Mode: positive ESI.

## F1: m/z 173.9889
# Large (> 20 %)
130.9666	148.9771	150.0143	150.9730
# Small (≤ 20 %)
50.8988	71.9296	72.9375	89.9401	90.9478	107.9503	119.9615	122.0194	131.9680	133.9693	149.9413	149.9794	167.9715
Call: Reads as inorganic or metal-containing ion. (p = 0.80). Retention 7.8 min.

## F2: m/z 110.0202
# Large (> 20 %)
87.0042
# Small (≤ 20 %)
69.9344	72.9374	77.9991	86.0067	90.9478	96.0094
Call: Probably not a sample metabolite as such: magnesium adduct ion, MgC2H4N3O+. (p = 0.92). Retention 8.0 min.

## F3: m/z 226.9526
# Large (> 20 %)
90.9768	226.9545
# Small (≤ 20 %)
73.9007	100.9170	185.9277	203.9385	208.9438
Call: Reads as inorganic or metal-containing ion. (p = 0.80). Retention 8.6 min.

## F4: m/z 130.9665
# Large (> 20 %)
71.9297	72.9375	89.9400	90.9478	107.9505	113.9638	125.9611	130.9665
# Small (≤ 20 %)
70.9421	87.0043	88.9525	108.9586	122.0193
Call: Reads as inorganic or metal-containing ion. (p = 0.80). Retention 8.6 min.

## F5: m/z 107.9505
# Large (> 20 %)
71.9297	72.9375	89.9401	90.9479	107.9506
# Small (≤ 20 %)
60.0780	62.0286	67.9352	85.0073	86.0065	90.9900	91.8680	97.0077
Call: Reads as inorganic or metal-containing ion. (p = 0.80). Retention 8.6 min.

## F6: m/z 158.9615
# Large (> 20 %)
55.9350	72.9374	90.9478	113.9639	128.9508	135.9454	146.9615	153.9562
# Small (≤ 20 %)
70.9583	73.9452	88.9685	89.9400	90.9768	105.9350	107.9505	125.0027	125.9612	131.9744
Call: Reads as inorganic or metal-containing ion. (p = 0.80). Retention 9.0 min.

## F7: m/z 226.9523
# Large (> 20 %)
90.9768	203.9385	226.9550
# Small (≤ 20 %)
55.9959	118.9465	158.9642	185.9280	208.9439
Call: Reads as inorganic or metal-containing ion. (p = 0.80). Retention 9.1 min.

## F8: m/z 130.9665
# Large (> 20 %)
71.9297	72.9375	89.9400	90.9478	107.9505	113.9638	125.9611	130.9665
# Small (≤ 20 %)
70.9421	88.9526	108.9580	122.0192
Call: Reads as inorganic or metal-containing ion. (p = 0.80). Retention 9.1 min.

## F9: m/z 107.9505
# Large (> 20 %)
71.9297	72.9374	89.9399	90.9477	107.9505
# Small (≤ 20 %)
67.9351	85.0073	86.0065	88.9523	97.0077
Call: Reads as inorganic or metal-containing ion. (p = 0.80). Retention 9.1 min.

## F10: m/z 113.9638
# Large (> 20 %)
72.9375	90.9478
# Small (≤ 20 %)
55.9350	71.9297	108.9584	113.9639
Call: Reads as inorganic or metal-containing ion. (p = 0.80). Retention 9.3 min.

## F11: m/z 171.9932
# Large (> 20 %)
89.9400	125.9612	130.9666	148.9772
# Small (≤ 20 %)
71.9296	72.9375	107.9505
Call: Reads as inorganic or metal-containing ion. (p = 0.80). Retention 9.3 min.

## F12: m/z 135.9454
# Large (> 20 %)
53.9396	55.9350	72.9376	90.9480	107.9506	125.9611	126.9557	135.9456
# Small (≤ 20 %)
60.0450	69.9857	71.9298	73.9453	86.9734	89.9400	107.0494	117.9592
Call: Reads as inorganic or metal-containing ion. (p = 0.80). Retention 9.7 min.

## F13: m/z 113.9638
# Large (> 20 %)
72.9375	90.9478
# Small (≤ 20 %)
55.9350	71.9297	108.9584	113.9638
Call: Reads as inorganic or metal-containing ion. (p = 0.80). Retention 9.8 min.

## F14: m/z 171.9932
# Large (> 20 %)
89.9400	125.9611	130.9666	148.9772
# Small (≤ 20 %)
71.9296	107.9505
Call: Reads as inorganic or metal-containing ion. (p = 0.80). Retention 9.8 min.

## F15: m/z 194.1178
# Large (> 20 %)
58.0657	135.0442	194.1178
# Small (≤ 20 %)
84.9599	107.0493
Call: Tentatively (4-carboxyphenyl)methyl-trimethylazanium, C[N+](C)(C)Cc1ccc(C(=O)O)cc1 (C11H16NO2, [M]+). (p = 0.57). Retention 9.9 min.
Peak formulas, by exact mass: 194.1178 precursor; 135.0442 C8H7O2+ loss of C3H9N; 107.0493 C7H7O+ loss of C4H9NO; 58.0657 C3H8N+
Candidates for C11H16NO2 [M]+, with the chance of each: (4-carboxyphenyl)methyl-trimethylazanium, C[N+](C)(C)Cc1ccc(C(=O)O)cc1, p=0.57; (3-carboxyphenyl)methyl-trimethylazanium, C[N+](C)(C)Cc1cccc(C(=O)O)c1, p=0.06; other, p=0.37

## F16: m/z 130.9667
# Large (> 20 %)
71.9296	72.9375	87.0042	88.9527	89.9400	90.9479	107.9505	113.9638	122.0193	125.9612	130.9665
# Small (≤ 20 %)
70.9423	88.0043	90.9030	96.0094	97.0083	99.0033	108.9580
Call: Probably not a sample metabolite as such: iron adduct ion, FeC2H5NO2+. (p = 0.97). Retention 10.1 min.

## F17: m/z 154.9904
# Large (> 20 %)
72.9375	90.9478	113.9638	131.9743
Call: Reads as inorganic or metal-containing ion. (p = 0.80). Retention 10.1 min.

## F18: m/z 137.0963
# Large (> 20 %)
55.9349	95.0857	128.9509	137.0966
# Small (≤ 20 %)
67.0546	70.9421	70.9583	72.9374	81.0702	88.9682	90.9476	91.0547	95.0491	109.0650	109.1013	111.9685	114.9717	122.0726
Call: Ion formula probably C9H13O+. Much of the strong signal is not assigned to this ion. Retention 10.2 min.

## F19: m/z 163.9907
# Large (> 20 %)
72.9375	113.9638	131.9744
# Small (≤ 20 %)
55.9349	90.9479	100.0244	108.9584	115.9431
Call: Reads as inorganic or metal-containing ion. (p = 0.80). Retention 10.2 min.

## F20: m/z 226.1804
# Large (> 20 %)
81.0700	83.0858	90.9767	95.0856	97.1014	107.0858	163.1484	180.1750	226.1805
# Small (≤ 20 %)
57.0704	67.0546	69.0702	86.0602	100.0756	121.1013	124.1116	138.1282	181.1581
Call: Ion formula probably C13H24NO2+. (p = 0.88). Retention 10.2 min.
Peak formulas, by exact mass: 226.1805 precursor; 181.1581 C12H21O+ loss of CH3NO; 180.1750 C12H22N+ loss of CH2O2; 163.1484 C12H19+ loss of CH5NO2; 138.1282 C9H16N+ loss of C4H8O2; 124.1116 C8H14N+; 121.1013 C9H13+; 107.0858 C8H11+; 100.0756 C5H10NO+; 97.1014 C7H13+; 95.0856 C7H11+; 86.0602 C4H8NO+; 83.0858 C6H11+; 81.0700 C6H9+; 69.0702 C5H9+; 67.0546 C5H7+; 57.0704 C4H9+

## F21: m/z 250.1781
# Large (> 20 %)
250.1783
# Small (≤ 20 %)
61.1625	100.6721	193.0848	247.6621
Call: The ion is C13H25NNaO2+. This ion alone may not settle the call. Retention 10.3 min.

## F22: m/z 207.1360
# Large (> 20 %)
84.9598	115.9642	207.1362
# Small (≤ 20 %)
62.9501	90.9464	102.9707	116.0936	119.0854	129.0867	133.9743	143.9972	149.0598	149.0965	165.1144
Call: Not annotated. Retention 10.3 min.

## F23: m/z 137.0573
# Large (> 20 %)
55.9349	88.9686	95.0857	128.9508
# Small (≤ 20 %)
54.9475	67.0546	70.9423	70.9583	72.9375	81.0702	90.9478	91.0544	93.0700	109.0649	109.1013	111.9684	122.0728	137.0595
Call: No annotation. Retention 10.3 min.

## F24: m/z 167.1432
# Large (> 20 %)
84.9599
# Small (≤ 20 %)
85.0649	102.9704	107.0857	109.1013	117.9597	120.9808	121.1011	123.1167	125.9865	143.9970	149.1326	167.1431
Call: The ion is C11H19O+. Much of the strong signal is not assigned to this ion. Retention 10.3 min.

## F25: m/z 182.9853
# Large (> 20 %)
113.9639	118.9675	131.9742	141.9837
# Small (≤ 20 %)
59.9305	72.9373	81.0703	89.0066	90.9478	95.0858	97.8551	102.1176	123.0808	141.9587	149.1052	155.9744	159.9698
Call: Reads as inorganic or metal-containing ion. (p = 0.80). Retention 10.3 min.

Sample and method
Instrument: Q Exactive
This injection: method: C18 RP, positive, Q Exactive; run type: blank
Title: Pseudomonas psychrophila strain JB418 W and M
